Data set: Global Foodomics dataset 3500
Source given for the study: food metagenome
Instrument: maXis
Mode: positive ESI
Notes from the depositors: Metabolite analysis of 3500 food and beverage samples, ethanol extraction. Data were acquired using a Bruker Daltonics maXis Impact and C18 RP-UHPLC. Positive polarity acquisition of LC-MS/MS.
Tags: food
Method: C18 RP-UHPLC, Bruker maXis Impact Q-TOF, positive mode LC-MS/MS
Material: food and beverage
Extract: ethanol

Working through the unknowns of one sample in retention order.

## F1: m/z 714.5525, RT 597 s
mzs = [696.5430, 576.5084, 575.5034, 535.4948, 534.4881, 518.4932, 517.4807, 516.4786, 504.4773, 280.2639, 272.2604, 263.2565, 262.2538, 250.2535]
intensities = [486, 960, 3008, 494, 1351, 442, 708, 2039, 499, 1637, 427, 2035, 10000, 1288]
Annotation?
Tentatively the lipid HexCer 34:2;O3 (C40H75NO9, [M+H]+).
Peaks:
250.2535 C17H32N+
262.2538 C18H32N+
272.2604 C16H34NO2+
280.2639 C18H34NO+
516.4786 C34H62NO2+
518.4932 C34H64NO2+
534.4881 C34H64NO3+
575.5034 C37H67O4+
696.5430 C40H74NO8+ loss of H2O

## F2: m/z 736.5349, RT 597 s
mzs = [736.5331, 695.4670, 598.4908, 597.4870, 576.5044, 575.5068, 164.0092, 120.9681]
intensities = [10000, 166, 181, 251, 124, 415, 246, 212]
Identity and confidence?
Tentatively the lipid HexCer 34:2;O3 (C40H75NO9, [M+Na]+). Another ion of the same compound would help confirm this.
Peaks:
164.0092 C6H5NaO4+•
576.5044 C36H66NO4+
597.4870 C37H66NaO4+
736.5331 C40H75NNaO9+ (precursor)

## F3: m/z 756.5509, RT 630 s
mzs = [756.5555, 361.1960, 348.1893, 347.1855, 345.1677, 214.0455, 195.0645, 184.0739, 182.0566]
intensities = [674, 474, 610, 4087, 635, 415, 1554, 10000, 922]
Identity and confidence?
Tentative composition C40H80NNaO8P+.
Peaks:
195.0645 C8H12NaO4+
756.5555 C40H80NNaO8P+ (precursor)

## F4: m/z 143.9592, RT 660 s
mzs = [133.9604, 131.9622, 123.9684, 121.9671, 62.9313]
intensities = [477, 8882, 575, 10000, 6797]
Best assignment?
Likely inorganic or metal-containing ion.

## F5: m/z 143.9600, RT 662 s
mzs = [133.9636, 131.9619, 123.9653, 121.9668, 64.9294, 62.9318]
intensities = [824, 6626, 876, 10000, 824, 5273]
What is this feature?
Likely inorganic or metal-containing ion.

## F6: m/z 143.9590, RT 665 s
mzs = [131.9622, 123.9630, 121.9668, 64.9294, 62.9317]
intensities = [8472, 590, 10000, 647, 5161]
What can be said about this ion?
Likely inorganic or metal-containing ion.

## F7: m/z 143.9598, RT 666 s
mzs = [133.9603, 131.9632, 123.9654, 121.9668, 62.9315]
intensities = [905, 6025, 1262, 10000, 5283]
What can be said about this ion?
Likely inorganic or metal-containing ion.

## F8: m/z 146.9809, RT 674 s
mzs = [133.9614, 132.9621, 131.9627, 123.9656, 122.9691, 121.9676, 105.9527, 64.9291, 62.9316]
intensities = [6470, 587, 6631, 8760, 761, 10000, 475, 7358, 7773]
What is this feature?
Likely inorganic or metal-containing ion.

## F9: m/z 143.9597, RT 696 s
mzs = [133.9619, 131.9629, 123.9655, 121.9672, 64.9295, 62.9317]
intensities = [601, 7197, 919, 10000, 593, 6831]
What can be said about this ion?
Likely inorganic or metal-containing ion.

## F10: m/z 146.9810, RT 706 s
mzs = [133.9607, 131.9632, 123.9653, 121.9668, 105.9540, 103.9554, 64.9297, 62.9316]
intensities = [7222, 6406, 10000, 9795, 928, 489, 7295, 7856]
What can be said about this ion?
Likely inorganic or metal-containing ion.

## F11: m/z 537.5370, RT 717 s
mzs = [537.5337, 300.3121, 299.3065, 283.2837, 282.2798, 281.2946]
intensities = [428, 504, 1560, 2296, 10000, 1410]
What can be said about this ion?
Tentatively N-[2-(hexadecanoylamino)ethyl]hexadecanamide, CCCCCCCCCCCCCCCC(=O)NCCNC(=O)CCCCCCCCCCCCCCC or a related isomer (C34H68N2O2, [M+H]+). Class: Fatty Acyls.
Chance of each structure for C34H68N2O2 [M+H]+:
N-[2-(hexadecanoylamino)ethyl]hexadecanamide, CCCCCCCCCCCCCCCC(=O)NCCNC(=O)CCCCCCCCCCCCCCC: 68%
none of these: 32%
Peaks:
282.2798 C18H36NO+
299.3065 C18H39N2O+
537.5337 C34H69N2O2+ (precursor)

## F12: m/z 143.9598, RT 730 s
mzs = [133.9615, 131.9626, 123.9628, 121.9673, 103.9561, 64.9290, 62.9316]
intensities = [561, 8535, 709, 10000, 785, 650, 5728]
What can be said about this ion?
Likely inorganic or metal-containing ion.

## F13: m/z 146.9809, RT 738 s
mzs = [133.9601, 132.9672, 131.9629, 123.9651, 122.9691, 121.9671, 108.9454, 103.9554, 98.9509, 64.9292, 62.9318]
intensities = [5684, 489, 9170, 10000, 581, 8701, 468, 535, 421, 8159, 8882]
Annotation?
Likely inorganic or metal-containing ion.

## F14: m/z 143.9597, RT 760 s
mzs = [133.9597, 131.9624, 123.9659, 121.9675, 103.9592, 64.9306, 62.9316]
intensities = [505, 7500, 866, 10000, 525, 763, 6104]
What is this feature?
Likely inorganic or metal-containing ion.

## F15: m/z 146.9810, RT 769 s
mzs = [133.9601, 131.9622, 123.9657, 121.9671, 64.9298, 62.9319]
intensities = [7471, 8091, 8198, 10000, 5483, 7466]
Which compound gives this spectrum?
Likely inorganic or metal-containing ion.
